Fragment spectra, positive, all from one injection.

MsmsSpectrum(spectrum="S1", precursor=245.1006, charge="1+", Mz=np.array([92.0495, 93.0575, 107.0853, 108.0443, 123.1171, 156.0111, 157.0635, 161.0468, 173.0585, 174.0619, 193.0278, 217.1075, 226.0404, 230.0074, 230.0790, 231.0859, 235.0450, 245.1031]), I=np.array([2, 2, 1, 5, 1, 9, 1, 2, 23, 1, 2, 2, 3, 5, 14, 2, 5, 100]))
By mass alone: 107.0853 C8H11+, 92.0495 C6H6N+. Formula: undetermined. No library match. Retention time: 2.6 min.

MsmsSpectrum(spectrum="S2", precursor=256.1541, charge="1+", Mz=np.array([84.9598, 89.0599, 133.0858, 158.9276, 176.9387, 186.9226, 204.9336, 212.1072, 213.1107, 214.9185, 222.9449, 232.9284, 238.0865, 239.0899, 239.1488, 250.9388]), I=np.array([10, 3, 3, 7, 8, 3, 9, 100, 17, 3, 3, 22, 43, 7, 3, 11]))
Best ion formula, uncertain: C13H22NO4+. Another ion of the same compound would help confirm this. Some main peaks are unassigned, so the spectrum may be mixed. Retention time: 1.6 min.

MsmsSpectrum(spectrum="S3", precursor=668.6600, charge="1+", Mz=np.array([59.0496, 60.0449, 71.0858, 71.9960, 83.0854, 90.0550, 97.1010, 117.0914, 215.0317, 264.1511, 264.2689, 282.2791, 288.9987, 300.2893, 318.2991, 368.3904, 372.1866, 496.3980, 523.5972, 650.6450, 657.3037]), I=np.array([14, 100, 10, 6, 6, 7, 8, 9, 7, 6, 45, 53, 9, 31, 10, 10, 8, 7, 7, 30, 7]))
Best ion formula, uncertain: C42H86NO4+. A better scan would help confirm this. Confidence 0.62. Retention time: 5.9 min.
Peaks: 59.0496 C3H7O+; 60.0449 C2H6NO+; 71.0858 C5H11+; 83.0854 C6H11+; 90.0550 C3H8NO2+; 97.1010 C7H13+; 117.0914 C6H13O2+; 264.2689 C18H34N+; 282.2791 C18H36NO+; 300.2893 C18H38NO2+; 318.2991 C18H40NO3+; 368.3904 C24H50NO+; 650.6450 C42H84NO3+

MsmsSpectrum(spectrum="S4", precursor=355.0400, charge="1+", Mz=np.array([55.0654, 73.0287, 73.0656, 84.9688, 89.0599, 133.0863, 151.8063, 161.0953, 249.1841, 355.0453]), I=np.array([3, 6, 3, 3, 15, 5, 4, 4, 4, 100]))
By mass alone: 133.0863 C6H13O3+, 89.0599 C4H9O2+, 73.0656 C4H9O+, 73.0287 C3H5O2+. Often a marker: 133.0863 (polyethylene glycol unit), 89.0599 (polyethylene glycol unit); isomers are possible. Tentative formulas, best first: C16H16ClO5S+ (score 0.11, explains 72%). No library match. Retention time: 2.6 min.

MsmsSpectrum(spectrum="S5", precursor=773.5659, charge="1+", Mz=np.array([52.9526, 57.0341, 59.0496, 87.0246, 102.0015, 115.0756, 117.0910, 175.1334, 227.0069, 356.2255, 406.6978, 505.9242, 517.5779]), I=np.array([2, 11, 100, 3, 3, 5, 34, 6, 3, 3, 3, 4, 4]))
Likely CC(O)COC(C)COC(C)COC(C)COC(C)COC(C)COC(C)COC(C)COC(C)COC(C)COC(C)COC(C)COC(C)CO (C39H80O14, [M+H]+). Likely class: Organooxygen compounds. Confidence 0.76. Retention time: 4.0 min.
Peaks: 57.0341 C3H5O+; 59.0496 C3H7O+; 115.0756 C6H11O2+; 117.0910 C6H13O2+; 175.1334 C9H19O3+
Structure candidates for C39H80O14 [M+H]+, most likely first: 0.76 CC(O)COC(C)COC(C)COC(C)COC(C)COC(C)COC(C)COC(C)COC(C)COC(C)COC(C)COC(C)COC(C)CO; 0.24 not listed

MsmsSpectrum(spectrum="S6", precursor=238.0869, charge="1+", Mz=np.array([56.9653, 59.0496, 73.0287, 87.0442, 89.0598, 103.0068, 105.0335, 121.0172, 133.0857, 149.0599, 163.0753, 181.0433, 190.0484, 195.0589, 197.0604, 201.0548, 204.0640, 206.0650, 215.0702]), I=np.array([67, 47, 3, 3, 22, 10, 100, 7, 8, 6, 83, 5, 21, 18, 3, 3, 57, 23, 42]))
Best ion formula, uncertain: C15H12NO2+. This spectrum alone may not be enough to confirm it. Retention time: 3.6 min.

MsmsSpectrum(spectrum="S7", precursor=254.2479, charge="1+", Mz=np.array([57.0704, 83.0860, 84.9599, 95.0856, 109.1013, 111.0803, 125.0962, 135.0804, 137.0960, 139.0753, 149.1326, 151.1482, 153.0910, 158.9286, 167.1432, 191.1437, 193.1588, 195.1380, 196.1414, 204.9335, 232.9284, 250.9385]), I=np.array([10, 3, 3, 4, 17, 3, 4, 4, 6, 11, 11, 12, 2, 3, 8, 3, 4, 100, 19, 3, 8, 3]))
The ion is C16H32NO+. Another ion of the same compound would help confirm this. Some main peaks are unassigned, so the spectrum may be mixed. Retention time: 3.3 min.

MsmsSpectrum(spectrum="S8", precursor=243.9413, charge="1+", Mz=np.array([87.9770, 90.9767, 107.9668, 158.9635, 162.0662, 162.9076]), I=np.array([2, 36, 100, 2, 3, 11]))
Likely inorganic or metal-containing ion. Confidence 0.80. Retention time: 6.7 min.

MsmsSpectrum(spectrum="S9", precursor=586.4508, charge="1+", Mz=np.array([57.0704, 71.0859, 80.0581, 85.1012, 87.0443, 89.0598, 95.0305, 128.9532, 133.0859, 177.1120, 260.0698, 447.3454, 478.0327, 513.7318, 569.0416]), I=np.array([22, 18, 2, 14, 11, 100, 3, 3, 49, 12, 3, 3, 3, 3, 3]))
[M+NH4]+ of C29H60O10; a weak lead is CCCCCCCCCCCOCCOCCOCCOCCOCCOCCOCCOCCOCCO or something close to it. Likely class: Organooxygen compounds. Confidence 0.53. Retention time: 4.3 min.
Peaks: 57.0704 C4H9+; 71.0859 C5H11+; 85.1012 C6H13+; 87.0443 C4H7O2+; 89.0598 C4H9O2+; 133.0859 C6H13O3+; 177.1120 C8H17O4+
Structure candidates for C29H60O10 [M+NH4]+, most likely first: 0.53 CCCCCCCCCCCOCCOCCOCCOCCOCCOCCOCCOCCOCCO; 0.47 not listed

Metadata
Organism or sample type: Homo sapiens
Mass spectrometer: Q Exactive
Extract: ethanol-water (9:1)
Method: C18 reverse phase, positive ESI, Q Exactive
Run type: standard
Accession: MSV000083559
